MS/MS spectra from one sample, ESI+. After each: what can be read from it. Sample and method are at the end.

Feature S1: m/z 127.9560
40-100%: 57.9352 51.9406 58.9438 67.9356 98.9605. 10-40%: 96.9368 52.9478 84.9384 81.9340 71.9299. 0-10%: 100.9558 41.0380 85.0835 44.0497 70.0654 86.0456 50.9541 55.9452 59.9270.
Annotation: Likely inorganic or metal-containing ion. Confidence 0.80.

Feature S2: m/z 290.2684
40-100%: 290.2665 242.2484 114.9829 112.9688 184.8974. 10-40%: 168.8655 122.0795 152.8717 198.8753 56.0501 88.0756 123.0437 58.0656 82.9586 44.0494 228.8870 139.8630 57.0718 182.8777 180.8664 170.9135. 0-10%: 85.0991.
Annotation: Best ion formula, uncertain: C16H36NO3+. Much of the strong signal is not assigned to this ion.

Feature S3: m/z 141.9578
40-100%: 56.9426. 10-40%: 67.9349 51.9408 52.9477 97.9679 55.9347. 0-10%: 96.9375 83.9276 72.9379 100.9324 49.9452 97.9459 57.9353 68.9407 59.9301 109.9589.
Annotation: Likely inorganic or metal-containing ion. This scan alone may not settle the call. Confidence 0.77.

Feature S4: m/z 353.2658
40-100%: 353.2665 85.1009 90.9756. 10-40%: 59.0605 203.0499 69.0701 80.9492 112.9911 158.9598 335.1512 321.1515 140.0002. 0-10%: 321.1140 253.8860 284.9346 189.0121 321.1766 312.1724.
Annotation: Low-mass fragments fit 85.1009 C6H13+, 69.0701 C5H9+, 59.0605 C2H7N2+.

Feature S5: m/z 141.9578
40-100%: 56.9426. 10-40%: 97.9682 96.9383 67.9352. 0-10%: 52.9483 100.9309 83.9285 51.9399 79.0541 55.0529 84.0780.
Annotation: Likely inorganic or metal-containing ion. Confidence 0.80.

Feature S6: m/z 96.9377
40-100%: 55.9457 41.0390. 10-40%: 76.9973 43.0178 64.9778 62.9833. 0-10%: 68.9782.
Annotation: Likely inorganic or metal-containing ion. Confidence 0.80.

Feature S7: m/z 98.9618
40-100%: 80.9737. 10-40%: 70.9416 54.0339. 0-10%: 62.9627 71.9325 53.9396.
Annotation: Likely inorganic or metal-containing ion. Confidence 0.80.

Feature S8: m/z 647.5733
40-100%: 647.5717 [C43H76NaO2+ (precursor)]. 10-40%: 279.2298. 0-10%: 251.1233 89.0588 133.0983 369.3568 57.0697 [C4H9+] 226.9435 239.9580 280.2221 604.4776 327.2959 278.8867 417.1047 288.9179 607.1138 358.0599 593.5204 375.8163 251.1604 612.5775.
Annotation: Tentatively Cholesteryl palmitate, CCCCCCCCCCCCCCCC(=O)OC1CCC2(C)C(=CCC3C2CCC2(C)C(C(C)CCCC(C)C)CCC32)C1 or a related isomer (C43H76O2, [M+Na]+). Confidence 0.55.
Possible structures for C43H76O2 [M+Na]+ (probability): Cholesteryl palmitate, CCCCCCCCCCCCCCCC(=O)OC1CCC2(C)C(=CCC3C2CCC2(C)C(C(C)CCCC(C)C)CCC32)C1, p=13%; none of these, p=87%

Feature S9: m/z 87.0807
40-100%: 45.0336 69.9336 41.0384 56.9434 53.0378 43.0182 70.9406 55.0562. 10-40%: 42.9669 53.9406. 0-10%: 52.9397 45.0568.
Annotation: C5H11O+; most likely C5H10O as [M+H]+. No structure assigned.

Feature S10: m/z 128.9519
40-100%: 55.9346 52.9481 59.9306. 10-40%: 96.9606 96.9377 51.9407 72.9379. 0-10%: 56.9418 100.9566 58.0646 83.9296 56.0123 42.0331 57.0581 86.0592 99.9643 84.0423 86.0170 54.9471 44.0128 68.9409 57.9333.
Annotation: Likely inorganic or metal-containing ion. Confidence 0.80.

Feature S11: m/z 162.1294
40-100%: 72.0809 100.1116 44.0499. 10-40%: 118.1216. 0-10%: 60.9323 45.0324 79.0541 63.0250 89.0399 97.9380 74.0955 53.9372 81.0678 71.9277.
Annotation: Low-mass fragments fit 100.1116 C6H14N+, 79.0541 C6H7+, 72.0809 C4H10N+, 44.0499 C2H6N+.

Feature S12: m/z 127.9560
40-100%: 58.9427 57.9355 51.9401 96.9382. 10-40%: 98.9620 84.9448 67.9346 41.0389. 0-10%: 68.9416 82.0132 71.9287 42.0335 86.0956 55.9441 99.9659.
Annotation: Likely inorganic or metal-containing ion. Confidence 0.80.

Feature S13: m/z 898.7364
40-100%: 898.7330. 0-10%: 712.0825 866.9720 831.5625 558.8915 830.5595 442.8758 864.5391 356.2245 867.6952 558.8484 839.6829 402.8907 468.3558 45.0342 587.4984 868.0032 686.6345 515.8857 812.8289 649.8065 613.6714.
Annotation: Precursor loses CH5N to 867.6952. Low-mass fragments fit 45.0342 C2H5O+.

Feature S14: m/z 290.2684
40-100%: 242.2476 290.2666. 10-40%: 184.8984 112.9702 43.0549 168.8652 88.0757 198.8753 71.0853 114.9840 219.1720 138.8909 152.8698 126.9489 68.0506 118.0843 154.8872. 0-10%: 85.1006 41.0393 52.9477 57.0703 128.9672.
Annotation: Best ion formula, uncertain: C16H36NO3+.

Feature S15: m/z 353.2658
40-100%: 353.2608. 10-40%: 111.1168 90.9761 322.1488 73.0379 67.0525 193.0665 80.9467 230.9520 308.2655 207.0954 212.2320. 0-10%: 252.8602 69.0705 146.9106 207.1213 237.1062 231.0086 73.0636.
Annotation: Low-mass fragments fit 111.1168 C8H15+, 69.0705 C5H9+.

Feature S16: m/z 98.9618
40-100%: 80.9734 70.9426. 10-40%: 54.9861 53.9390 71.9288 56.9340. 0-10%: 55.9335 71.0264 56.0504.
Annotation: Likely inorganic or metal-containing ion. Confidence 0.80.

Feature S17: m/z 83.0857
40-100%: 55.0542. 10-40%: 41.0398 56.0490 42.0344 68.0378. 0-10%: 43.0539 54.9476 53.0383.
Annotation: The ion is C6H11+.

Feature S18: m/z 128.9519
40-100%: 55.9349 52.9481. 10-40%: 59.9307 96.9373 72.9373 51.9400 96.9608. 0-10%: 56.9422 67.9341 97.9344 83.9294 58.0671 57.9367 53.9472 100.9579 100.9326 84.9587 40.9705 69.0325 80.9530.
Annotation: Likely inorganic or metal-containing ion. Confidence 0.80.

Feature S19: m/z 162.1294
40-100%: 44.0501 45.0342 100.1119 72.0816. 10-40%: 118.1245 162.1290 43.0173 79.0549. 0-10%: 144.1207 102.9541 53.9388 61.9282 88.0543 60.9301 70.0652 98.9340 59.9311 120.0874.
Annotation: Low-mass fragments fit 100.1119 C6H14N+, 79.0549 C6H7+, 70.0652 C4H8N+, 44.0501 C2H6N+.

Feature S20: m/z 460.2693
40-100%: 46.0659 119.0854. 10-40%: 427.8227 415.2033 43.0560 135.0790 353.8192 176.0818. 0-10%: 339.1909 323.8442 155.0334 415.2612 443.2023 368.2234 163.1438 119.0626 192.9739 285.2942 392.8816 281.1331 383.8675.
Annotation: Low-mass fragments fit 119.0854 C9H11+, 46.0659 C2H8N+.

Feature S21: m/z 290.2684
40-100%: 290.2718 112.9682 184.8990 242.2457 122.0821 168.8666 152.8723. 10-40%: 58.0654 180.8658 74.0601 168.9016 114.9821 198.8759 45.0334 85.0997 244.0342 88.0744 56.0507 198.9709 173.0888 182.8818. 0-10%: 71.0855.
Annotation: Low-mass fragments fit 88.0744 C4H10NO+, 85.0997 C6H13+, 74.0601 C3H8NO+, 71.0855 C5H11+, 58.0654 C3H8N+, 45.0334 C2H5O+.

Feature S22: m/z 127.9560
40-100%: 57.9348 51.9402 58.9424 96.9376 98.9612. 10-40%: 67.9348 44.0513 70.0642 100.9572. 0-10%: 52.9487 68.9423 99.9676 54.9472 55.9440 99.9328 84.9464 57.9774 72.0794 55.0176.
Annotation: Likely inorganic or metal-containing ion. Confidence 0.80.

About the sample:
Organism: Homo sapiens
Acquired on: 6545 Q-TOF LC/MS
Dataset: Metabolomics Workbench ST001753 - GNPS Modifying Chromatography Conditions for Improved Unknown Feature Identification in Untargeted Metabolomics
